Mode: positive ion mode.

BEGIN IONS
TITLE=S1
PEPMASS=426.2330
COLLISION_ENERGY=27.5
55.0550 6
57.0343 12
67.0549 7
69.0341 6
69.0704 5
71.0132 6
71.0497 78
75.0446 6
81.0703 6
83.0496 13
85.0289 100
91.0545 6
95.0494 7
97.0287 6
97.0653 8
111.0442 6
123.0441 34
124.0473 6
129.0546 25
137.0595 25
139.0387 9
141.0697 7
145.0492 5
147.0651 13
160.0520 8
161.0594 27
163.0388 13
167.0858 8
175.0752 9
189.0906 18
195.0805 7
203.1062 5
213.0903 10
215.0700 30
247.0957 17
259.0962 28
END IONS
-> Likely formula C18H32O10 ([M+NH4]+, ion C18H36NO10+).
Annotated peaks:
- 215.0700: C13H11O3+
- 213.0903: C14H13O2+
- 203.1062: C13H15O2+
- 195.0805: C14H11O+
- 189.0906: C12H13O2+
- 175.0752: C11H11O2+
- 167.0858: C13H11+
- 163.0388: C9H7O3+
- 161.0594: C10H9O2+
- 147.0651: C6H11O4+
- 145.0492: C6H9O4+
- 141.0697: C11H9+
- 139.0387: C7H7O3+
- 137.0595: C8H9O2+
- 129.0546: C6H9O3+
- 123.0441: C7H7O2+
- 111.0442: C6H7O2+
- 97.0653: C6H9O+
- 97.0287: C5H5O2+
- 95.0494: C6H7O+
- 91.0545: C7H7+
- 85.0289: C4H5O2+
- 83.0496: C5H7O+
- 81.0703: C6H9+
- 75.0446: C3H7O2+
- 71.0497: C4H7O+
- 71.0132: C3H3O2+
- 69.0704: C5H9+
- 69.0341: C4H5O+
- 67.0549: C5H7+
- 57.0343: C3H5O+
- 55.0550: C4H7+

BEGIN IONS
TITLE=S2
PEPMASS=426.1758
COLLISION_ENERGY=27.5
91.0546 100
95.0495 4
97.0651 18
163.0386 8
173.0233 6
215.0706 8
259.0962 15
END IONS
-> Tentative composition C20H28NO9+.
Annotated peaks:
- 259.0962: C15H15O4+
- 215.0706: C13H11O3+
- 163.0386: C9H7O3+
- 97.0651: C6H9O+
- 95.0495: C6H7O+
- 91.0546: C7H7+
Ranked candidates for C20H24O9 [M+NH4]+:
- 0.08 O=C(OCc1ccccc1)C1C=C(O)C=CC1(O)C1OC(CO)C(O)C(O)C1O
- 0.06 O=C1CCC=CC1(OC1OC(CO)C(O)C(O)C1O)C(=O)OCc1ccccc1 (in silico)
- 0.06 O=C(OCc1ccccc1)C1(O)C=CCC=C1OC1OC(CO)C(O)C(O)C1O
- 0.80 none of these

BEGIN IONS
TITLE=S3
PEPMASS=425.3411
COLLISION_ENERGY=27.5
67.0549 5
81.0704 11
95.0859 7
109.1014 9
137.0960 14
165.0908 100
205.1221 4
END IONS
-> Tentatively alpha-Tocotrienol, CC(C)=CCCC(C)=CCCC(C)=CCCC1(C)CCc2c(C)c(O)c(C)c(C)c2O1 (C29H44O2, [M+H]+). Likely class: Prenol lipids.
Annotated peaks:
- 205.1221: C13H17O2+
- 165.0908: C10H13O2+
- 137.0960: C9H13O+
- 109.1014: C8H13+
- 95.0859: C7H11+
- 81.0704: C6H9+
- 67.0549: C5H7+
Ranked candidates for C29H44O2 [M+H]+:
- 0.63 alpha-Tocotrienol, CC(C)=CCCC(C)=CCCC(C)=CCCC1(C)CCc2c(C)c(O)c(C)c(C)c2O1
- 0.03 C=CC(=C(C)CCC=C(C)CCCC(C)C)C1(C)CCc2c(C)c(O)c(C)c(C)c2O1
- 0.34 none of these

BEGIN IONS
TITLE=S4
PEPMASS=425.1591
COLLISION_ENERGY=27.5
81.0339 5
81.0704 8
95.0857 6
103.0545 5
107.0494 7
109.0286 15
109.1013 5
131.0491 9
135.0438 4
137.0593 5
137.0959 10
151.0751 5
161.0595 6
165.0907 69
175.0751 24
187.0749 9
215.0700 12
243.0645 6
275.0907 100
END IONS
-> Candidate ion formulas, none certain: C24H25O7+ (100% of fragment height). Assuming C24H25O7+: assigned ions: 275.0907 C15H15O5+, 243.0645 C14H11O4+, 215.0700 C13H11O3+, 187.0749 C12H11O2+, 175.0751 C11H11O2+, 165.0907 C10H13O2+, 161.0595 C10H9O2+, 151.0751 C9H11O2+, 137.0959 C9H13O+, 137.0593 C8H9O2+, 135.0438 C8H7O2+, 131.0491 C9H7O+, 109.1013 C8H13+, 109.0286 C6H5O2+, 107.0494 C7H7O+, 103.0545 C8H7+, 95.0857 C7H11+, 81.0704 C6H9+, 81.0339 C5H5O+. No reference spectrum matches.

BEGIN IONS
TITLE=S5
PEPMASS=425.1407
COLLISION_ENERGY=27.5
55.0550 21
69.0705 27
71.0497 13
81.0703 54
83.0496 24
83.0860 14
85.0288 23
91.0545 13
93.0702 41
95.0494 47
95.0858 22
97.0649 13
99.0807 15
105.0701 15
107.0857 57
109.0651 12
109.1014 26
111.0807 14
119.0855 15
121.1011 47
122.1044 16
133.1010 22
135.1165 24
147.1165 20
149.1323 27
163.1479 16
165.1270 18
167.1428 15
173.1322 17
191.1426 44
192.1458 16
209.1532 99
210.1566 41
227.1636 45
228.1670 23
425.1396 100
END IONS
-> By mass alone: 173.1322 C13H17+, 163.1479 C12H19+, 149.1323 C11H17+, 147.1165 C11H15+, 135.1165 C10H15+, 133.1010 C10H13+, 121.1011 C9H13+, 119.0855 C9H11+, 111.0807 C7H11O+, 109.1014 C8H13+, 109.0651 C7H9O+, 107.0857 C8H11+, 105.0701 C8H9+, 99.0807 C6H11O+, 97.0649 C6H9O+, 95.0858 C7H11+, 95.0494 C6H7O+, 93.0702 C7H9+, 91.0545 C7H7+, 85.0288 C4H5O2+, 83.0860 C6H11+, 83.0496 C5H7O+, 81.0703 C6H9+, 71.0497 C4H7O+, 69.0705 C5H9+, 55.0550 C4H7+. Candidate ion formulas, none certain: C18H26NaO10+ (91% of fragment height). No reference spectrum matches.

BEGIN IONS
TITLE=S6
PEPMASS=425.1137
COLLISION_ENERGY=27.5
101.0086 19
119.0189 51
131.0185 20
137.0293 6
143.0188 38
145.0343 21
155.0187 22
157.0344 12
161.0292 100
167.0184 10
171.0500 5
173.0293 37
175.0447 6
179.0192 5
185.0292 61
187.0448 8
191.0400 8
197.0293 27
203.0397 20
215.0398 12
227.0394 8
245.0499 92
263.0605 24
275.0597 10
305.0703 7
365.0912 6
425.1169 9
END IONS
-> Neutral losses: C6H10O5 to 263.0605, C6H12O6 to 245.0499, C12H20O10 to 101.0086. No formula scored well. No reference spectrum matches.

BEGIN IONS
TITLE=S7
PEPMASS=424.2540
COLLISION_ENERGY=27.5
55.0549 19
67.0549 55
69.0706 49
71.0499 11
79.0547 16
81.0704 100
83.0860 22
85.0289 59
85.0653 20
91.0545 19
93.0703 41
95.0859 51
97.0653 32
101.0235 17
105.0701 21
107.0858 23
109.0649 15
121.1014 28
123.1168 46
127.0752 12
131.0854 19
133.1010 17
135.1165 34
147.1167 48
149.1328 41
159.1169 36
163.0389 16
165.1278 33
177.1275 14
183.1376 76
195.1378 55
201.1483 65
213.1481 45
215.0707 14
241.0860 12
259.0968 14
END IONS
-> Likely formula C19H34O9 ([M+NH4]+, ion C19H38NO9+).
Annotated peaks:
- 215.0707: C13H11O3+
- 213.1481: C12H21O3+
- 201.1483: C11H21O3+
- 195.1378: C12H19O2+
- 183.1376: C11H19O2+
- 177.1275: C12H17O+
- 165.1278: C11H17O+
- 163.0389: C9H7O3+
- 159.1169: C12H15+
- 149.1328: C11H17+
- 147.1167: C11H15+
- 135.1165: C10H15+
- 133.1010: C10H13+
- 131.0854: C10H11+
- 127.0752: C7H11O2+
- 123.1168: C9H15+
- 121.1014: C9H13+
- 109.0649: C7H9O+
- 107.0858: C8H11+
- 105.0701: C8H9+
- 101.0235: C4H5O3+
- 97.0653: C6H9O+
- 95.0859: C7H11+
- 93.0703: C7H9+
- 91.0545: C7H7+
- 85.0653: C5H9O+
- 85.0289: C4H5O2+
- 83.0860: C6H11+
- 81.0704: C6H9+
- 79.0547: C6H7+
- 71.0499: C4H7O+
- 69.0706: C5H9+
- 67.0549: C5H7+
- 55.0549: C4H7+

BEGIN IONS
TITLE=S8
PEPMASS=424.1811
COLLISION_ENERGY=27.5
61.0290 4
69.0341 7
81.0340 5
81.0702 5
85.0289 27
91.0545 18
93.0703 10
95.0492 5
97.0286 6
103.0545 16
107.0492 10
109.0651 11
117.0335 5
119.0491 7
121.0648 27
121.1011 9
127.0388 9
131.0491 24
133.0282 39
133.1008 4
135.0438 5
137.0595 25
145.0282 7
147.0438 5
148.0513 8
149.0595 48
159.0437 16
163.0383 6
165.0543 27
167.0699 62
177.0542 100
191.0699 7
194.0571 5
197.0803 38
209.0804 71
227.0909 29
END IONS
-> [M+NH4]+ of C17H26O11; a weak lead is COc1cc(C(O)C(CO)OC2OC(CO)C(O)C(O)C2O)cc(OC)c1O or something close to it.
Annotated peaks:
- 227.0909: C11H15O5+
- 209.0804: C11H13O4+
- 197.0803: C10H13O4+
- 191.0699: C11H11O3+
- 177.0542: C10H9O3+
- 167.0699: C9H11O3+
- 165.0543: C9H9O3+
- 163.0383: C9H7O3+
- 159.0437: C10H7O2+
- 149.0595: C9H9O2+
- 147.0438: C9H7O2+
- 145.0282: C9H5O2+
- 137.0595: C8H9O2+
- 135.0438: C8H7O2+
- 133.1008: C10H13+
- 133.0282: C8H5O2+
- 131.0491: C9H7O+
- 127.0388: C6H7O3+
- 121.1011: C9H13+
- 121.0648: C8H9O+
- 119.0491: C8H7O+
- 117.0335: C8H5O+
- 109.0651: C7H9O+
- 107.0492: C7H7O+
- 103.0545: C8H7+
- 97.0286: C5H5O2+
- 95.0492: C6H7O+
- 93.0703: C7H9+
- 91.0545: C7H7+
- 85.0289: C4H5O2+
- 81.0702: C6H9+
- 81.0340: C5H5O+
- 69.0341: C4H5O+
- 61.0290: C2H5O2+

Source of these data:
Organism listed for the study: Cercis glabra
Instrument: Q Exactive
Title: Reference metabolome of Cercis glabra, several tissues, redundant spectra removed
